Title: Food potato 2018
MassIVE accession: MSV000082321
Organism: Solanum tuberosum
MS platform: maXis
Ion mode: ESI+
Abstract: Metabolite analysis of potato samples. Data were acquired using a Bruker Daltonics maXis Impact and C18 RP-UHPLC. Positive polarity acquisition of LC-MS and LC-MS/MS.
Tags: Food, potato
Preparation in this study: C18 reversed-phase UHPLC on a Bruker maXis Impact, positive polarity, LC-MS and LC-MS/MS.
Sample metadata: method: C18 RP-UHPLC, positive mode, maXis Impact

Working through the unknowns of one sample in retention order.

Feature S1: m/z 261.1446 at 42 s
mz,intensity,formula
84.0454,100,
84.0817,4,
85.0492,6,
86.0967,70,C5H12N+
87.0997,7,
102.0553,31,C4H8NO2+
103.0579,4,
132.1025,55,C6H14NO2+
152.1057,5,
165.0200,11,
176.0312,4,
186.1487,6,C10H20NO2+
197.1273,30,C10H17N2O2+
Annotation: Tentative composition C11H21N2O5+. The call may need more than this one scan.

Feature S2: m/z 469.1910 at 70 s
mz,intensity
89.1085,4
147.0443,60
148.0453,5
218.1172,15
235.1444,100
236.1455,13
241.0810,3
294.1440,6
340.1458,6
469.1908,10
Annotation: Candidate ion formulas, none certain: C24H29N4O4S+ (83% of fragment height).

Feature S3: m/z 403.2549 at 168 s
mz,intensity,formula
86.0977,10,
105.0709,4,
107.0484,6,C7H7O+
110.0704,4,
120.0801,5,C8H10N+
123.0433,4,
133.0992,9,
139.0394,23,C7H7O3+
147.1165,4,
165.0179,100,C8H5O4+
166.0179,7,
167.1416,6,
173.1331,7,C13H17+
179.0373,6,
183.0302,22,
187.1441,10,C9H19N2O2+
191.1381,4,C8H19N2O3+
195.0292,7,
207.0631,4,
222.1129,4,
255.0680,8,
272.1649,4,
273.0785,4,
301.0702,24,
302.0732,7,
Annotation: Likely formula C18H34N4O6 ([M+H]+, ion C18H35N4O6+). A better scan would help confirm this.

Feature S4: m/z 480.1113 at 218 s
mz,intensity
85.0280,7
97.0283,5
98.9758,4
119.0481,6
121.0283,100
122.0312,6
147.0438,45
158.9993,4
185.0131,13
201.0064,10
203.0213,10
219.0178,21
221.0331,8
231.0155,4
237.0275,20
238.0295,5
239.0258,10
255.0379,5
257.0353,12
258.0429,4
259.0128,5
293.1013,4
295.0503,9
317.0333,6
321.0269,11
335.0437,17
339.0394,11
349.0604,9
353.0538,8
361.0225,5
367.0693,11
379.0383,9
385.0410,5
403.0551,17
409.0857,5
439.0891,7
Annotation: Small ions: 85.0280 C4H5O2+. Candidate ion formulas, none certain: C17H26N3O9S2+ (91% of fragment height).

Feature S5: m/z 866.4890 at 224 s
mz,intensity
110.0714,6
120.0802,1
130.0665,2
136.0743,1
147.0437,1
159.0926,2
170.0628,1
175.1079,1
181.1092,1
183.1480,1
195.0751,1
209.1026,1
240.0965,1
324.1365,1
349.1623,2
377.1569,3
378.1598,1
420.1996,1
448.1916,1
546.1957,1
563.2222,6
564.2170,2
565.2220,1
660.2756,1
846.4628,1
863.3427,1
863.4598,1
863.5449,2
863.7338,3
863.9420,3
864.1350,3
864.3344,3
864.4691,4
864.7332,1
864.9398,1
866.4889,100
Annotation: Small ions: 120.0802 C8H10N+.

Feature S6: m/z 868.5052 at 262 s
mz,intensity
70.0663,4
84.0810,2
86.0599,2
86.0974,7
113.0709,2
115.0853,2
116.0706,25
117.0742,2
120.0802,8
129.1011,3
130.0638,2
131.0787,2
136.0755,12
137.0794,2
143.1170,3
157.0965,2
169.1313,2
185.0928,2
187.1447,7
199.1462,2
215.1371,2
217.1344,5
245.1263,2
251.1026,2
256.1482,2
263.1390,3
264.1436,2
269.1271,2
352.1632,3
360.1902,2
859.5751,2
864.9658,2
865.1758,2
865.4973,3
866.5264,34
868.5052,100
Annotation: Small ions: 136.0755 C8H10NO+, 120.0802 C8H10N+, 116.0706 C5H10NO2+, 113.0709 C5H9N2O+, 86.0599 C4H8NO+.

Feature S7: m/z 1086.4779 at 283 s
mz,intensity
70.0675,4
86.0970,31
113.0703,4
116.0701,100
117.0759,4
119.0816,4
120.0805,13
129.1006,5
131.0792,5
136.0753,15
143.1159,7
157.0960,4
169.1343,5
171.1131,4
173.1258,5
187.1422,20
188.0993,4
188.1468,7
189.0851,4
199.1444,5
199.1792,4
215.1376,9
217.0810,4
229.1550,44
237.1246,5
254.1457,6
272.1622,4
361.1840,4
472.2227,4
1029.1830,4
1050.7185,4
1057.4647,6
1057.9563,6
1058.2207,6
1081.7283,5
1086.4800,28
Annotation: Small ions: 136.0753 C8H10NO+, 120.0805 C8H10N+, 116.0701 C5H10NO2+, 86.0970 C5H12N+.

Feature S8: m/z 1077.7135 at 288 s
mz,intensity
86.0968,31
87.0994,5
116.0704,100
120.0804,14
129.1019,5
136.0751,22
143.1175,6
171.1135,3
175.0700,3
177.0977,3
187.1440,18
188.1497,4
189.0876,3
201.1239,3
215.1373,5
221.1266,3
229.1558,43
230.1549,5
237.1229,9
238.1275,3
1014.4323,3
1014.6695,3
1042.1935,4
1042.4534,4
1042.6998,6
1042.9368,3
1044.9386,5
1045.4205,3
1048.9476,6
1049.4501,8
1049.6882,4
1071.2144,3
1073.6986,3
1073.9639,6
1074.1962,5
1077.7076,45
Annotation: Small ions: 143.1175 C7H15N2O+, 120.0804 C8H10N+, 116.0704 C5H10NO2+, 86.0968 C5H12N+.

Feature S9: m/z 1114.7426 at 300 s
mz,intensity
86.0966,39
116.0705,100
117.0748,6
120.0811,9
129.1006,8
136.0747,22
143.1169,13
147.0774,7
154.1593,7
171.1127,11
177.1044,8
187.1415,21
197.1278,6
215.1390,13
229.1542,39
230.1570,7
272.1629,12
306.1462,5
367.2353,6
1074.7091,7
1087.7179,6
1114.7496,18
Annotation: Small ions: 171.1127 C8H15N2O2+, 154.1593 C10H20N+, 120.0811 C8H10N+, 116.0705 C5H10NO2+, 86.0966 C5H12N+.
